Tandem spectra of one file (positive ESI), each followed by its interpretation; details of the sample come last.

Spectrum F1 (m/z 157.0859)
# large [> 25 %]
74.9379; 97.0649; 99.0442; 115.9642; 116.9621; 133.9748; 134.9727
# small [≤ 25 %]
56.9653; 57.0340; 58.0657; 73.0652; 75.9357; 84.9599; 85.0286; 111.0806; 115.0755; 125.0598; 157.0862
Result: The ion is C8H13O3+. Much of the strong signal is not assigned to this ion.

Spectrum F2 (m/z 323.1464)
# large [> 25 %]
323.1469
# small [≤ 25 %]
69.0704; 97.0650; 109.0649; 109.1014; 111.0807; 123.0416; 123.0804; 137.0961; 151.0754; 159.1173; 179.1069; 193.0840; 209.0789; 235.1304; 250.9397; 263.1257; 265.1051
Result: C15H24NaO6+; most likely C15H24O6 as [M+Na]+. No structure assigned.
Fragment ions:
- 69.0704 C5H9+
- 97.0650 C6H9O+
- 109.0649 C7H9O+
- 109.1014 C8H13+
- 111.0807 C7H11O+
- 123.0416 C5H8NaO2+
- 123.0804 C8H11O+
- 137.0961 C9H13O+
- 151.0754 C9H11O2+
- 159.1173 C12H15+
- 179.1069 C11H15O2+
- 193.0840 C9H14NaO3+
- 209.0789 C9H14NaO4+
- 235.1304 C12H20NaO3+
- 263.1257 C13H20NaO4+
- 265.1051 C12H18NaO5+
- 323.1469 C15H24NaO6+ precursor

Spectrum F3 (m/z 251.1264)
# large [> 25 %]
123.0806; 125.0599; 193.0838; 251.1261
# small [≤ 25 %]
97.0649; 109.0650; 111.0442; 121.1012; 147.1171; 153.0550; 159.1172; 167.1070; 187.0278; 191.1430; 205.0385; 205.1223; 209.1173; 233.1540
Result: Neutral losses: CH2O2 to 205.1223. Low-mass fragments fit 167.1070 C10H15O2+, 159.1172 C12H15+, 153.0550 C8H9O3+, 147.1171 C11H15+, 125.0599 C7H9O2+, 123.0806 C8H11O+, 121.1012 C9H13+, 111.0442 C6H7O2+, 109.0650 C7H9O+, 97.0649 C6H9O+.

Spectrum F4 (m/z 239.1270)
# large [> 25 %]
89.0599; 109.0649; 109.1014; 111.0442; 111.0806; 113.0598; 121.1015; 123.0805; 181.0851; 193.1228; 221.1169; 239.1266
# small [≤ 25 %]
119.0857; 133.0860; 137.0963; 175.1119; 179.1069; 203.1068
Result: C13H19O4+; most likely C13H18O4 as [M+H]+. No structure assigned.
Fragment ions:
- 89.0599 C4H9O2+
- 109.0649 C7H9O+
- 109.1014 C8H13+
- 111.0442 C6H7O2+
- 111.0806 C7H11O+
- 113.0598 C6H9O2+
- 119.0857 C9H11+
- 121.1015 C9H13+
- 123.0805 C8H11O+
- 133.0860 C6H13O3+
- 137.0963 C9H13O+
- 175.1119 C12H15O+
- 179.1069 C11H15O2+
- 193.1228 C12H17O2+
- 203.1068 C13H15O2+
- 221.1169 C13H17O3+
- 239.1266 C13H19O4+ precursor

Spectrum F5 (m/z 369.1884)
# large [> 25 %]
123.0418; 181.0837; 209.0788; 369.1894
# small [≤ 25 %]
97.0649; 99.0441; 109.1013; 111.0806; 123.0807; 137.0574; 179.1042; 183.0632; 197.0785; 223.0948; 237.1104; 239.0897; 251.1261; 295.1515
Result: Formula candidates: C17H30NaO7+ (score 0.17, explains 97%). Low-mass fragments fit 123.0807 C8H11O+, 111.0806 C7H11O+, 109.1013 C8H13+, 99.0441 C5H7O2+, 97.0649 C6H9O+.

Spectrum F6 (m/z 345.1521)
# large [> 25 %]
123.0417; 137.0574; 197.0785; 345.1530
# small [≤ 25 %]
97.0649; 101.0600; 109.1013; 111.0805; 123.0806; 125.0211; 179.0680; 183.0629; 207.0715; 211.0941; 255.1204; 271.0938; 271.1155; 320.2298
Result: C14H26NaO8+; most likely C14H26O8 as [M+Na]+. No structure assigned.
Fragment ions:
- 97.0649 C6H9O+
- 101.0600 C5H9O2+
- 109.1013 C8H13+
- 111.0805 C7H11O+
- 123.0417 C5H8NaO2+
- 123.0806 C8H11O+
- 125.0211 C4H6NaO3+
- 137.0574 C6H10NaO2+
- 179.0680 C8H12NaO3+
- 183.0629 C7H12NaO4+
- 197.0785 C8H14NaO4+
- 211.0941 C9H16NaO4+
- 255.1204 C11H20NaO5+
- 271.1155 C11H20NaO6+
- 345.1530 C14H26NaO8+ precursor

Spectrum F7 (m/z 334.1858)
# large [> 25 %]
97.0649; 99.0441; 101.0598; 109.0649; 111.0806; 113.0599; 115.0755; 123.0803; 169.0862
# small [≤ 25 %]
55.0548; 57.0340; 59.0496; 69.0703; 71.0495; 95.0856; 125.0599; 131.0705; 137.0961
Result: C15H28NO7+; most likely C15H24O7 as [M+NH4]+. No structure assigned.
Fragment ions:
- 55.0548 C4H7+
- 57.0340 C3H5O+
- 59.0496 C3H7O+
- 69.0703 C5H9+
- 71.0495 C4H7O+
- 95.0856 C7H11+
- 97.0649 C6H9O+
- 99.0441 C5H7O2+
- 101.0598 C5H9O2+
- 109.0649 C7H9O+
- 111.0806 C7H11O+
- 113.0599 C6H9O2+
- 115.0755 C6H11O2+
- 123.0803 C8H11O+
- 125.0599 C7H9O2+
- 131.0705 C6H11O3+
- 137.0961 C9H13O+
- 169.0862 C9H13O3+
Chance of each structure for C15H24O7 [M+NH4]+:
- CC1(C)OCC(C2OC(C)(C)OC2C2OC(C)(C)OC2=O)O1 (0.11)
- not listed (0.89)

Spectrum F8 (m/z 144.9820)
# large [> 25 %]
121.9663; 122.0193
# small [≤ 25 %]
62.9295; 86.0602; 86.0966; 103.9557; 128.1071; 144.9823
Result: Likely inorganic or metal-containing ion.

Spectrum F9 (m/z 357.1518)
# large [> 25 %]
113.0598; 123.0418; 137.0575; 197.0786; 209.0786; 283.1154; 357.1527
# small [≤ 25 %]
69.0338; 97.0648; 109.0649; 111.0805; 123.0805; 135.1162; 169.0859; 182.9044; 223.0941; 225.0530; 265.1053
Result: C15H26NaO8+; most likely C15H26O8 as [M+Na]+. No structure assigned.
Fragment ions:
- 69.0338 C4H5O+
- 97.0648 C6H9O+
- 109.0649 C7H9O+
- 111.0805 C7H11O+
- 113.0598 C6H9O2+
- 123.0418 C5H8NaO2+
- 123.0805 C8H11O+
- 135.1162 C10H15+
- 137.0575 C6H10NaO2+
- 169.0859 C9H13O3+
- 197.0786 C8H14NaO4+
- 209.0786 C9H14NaO4+
- 223.0941 C10H16NaO4+
- 265.1053 C12H18NaO5+
- 283.1154 C12H20NaO6+
- 357.1527 C15H26NaO8+ precursor

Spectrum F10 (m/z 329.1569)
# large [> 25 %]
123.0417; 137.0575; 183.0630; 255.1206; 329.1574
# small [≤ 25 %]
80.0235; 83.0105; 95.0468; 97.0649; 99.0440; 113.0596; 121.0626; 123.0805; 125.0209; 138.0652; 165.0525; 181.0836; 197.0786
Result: C14H26NaO7+; most likely C14H26O7 as [M+Na]+. No structure assigned.
Fragment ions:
- 83.0105 C2H4NaO2+
- 95.0468 C4H8NaO+
- 97.0649 C6H9O+
- 99.0440 C5H7O2+
- 113.0596 C6H9O2+
- 121.0626 C6H10NaO+
- 123.0417 C5H8NaO2+
- 123.0805 C8H11O+
- 125.0209 C4H6NaO3+
- 137.0575 C6H10NaO2+
- 165.0525 C7H10NaO3+
- 181.0836 C8H14NaO3+
- 183.0630 C7H12NaO4+
- 197.0786 C8H14NaO4+
- 255.1206 C11H20NaO5+
- 329.1574 C14H26NaO7+ precursor

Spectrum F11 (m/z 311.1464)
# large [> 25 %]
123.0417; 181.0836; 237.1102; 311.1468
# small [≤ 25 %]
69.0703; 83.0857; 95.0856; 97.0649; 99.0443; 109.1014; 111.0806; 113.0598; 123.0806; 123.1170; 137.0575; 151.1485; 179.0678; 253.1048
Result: Best ion formula, uncertain: C14H24NaO6+. A better scan would help confirm this.
Fragment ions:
- 69.0703 C5H9+
- 83.0857 C6H11+
- 95.0856 C7H11+
- 97.0649 C6H9O+
- 99.0443 C5H7O2+
- 109.1014 C8H13+
- 111.0806 C7H11O+
- 113.0598 C6H9O2+
- 123.0417 C5H8NaO2+
- 123.0806 C8H11O+
- 123.1170 C9H15+
- 137.0575 C6H10NaO2+
- 151.1485 C11H19+
- 179.0678 C8H12NaO3+
- 181.0836 C8H14NaO3+
- 237.1102 C11H18NaO4+
- 253.1048 C11H18NaO5+
- 311.1468 C14H24NaO6+ precursor

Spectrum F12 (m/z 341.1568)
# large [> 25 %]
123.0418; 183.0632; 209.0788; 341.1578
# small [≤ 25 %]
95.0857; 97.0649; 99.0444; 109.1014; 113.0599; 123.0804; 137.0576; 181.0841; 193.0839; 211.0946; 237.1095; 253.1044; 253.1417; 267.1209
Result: C15H26NaO7+; most likely C15H26O7 as [M+Na]+. No structure assigned.
Fragment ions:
- 95.0857 C7H11+
- 97.0649 C6H9O+
- 99.0444 C5H7O2+
- 109.1014 C8H13+
- 113.0599 C6H9O2+
- 123.0418 C5H8NaO2+
- 123.0804 C8H11O+
- 137.0576 C6H10NaO2+
- 181.0841 C8H14NaO3+
- 183.0632 C7H12NaO4+
- 193.0839 C9H14NaO3+
- 209.0788 C9H14NaO4+
- 211.0946 C9H16NaO4+
- 237.1095 C11H18NaO4+
- 253.1044 C11H18NaO5+
- 253.1417 C12H22NaO4+
- 267.1209 C12H20NaO5+
- 341.1578 C15H26NaO7+ precursor

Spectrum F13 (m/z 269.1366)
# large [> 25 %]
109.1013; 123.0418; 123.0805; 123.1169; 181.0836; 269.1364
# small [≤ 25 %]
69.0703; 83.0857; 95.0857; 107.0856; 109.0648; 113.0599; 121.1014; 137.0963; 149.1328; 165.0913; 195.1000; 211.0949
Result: Best ion formula, uncertain: C12H22NaO5+. This spectrum alone may not be enough to confirm it.
Fragment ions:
- 69.0703 C5H9+
- 83.0857 C6H11+
- 95.0857 C7H11+
- 107.0856 C8H11+
- 109.0648 C7H9O+
- 109.1013 C8H13+
- 113.0599 C6H9O2+
- 121.1014 C9H13+
- 123.0418 C5H8NaO2+
- 123.0805 C8H11O+
- 123.1169 C9H15+
- 137.0963 C9H13O+
- 149.1328 C11H17+
- 165.0913 C10H13O2+
- 181.0836 C8H14NaO3+
- 195.1000 C9H16NaO3+
- 211.0949 C9H16NaO4+
- 269.1364 C12H22NaO5+ precursor

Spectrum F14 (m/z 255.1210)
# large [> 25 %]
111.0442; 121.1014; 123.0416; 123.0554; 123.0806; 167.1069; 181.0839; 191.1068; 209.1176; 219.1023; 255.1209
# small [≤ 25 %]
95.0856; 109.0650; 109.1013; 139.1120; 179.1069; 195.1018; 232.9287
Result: Low-mass fragments fit 167.1069 C10H15O2+, 139.1120 C9H15O+, 123.0806 C8H11O+, 123.0554 C6H7N2O+, 121.1014 C9H13+, 111.0442 C6H7O2+, 109.1013 C8H13+, 109.0650 C7H9O+, 95.0856 C7H11+.

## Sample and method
Acquired on: Q Exactive
Preparation in this study: Chemical standards in a well plate, analysed on a Q Exactive in positive mode.
This injection: run type: standard; method: Q Exactive, positive mode
Dataset: MSMS-Chooser - GNPS00001
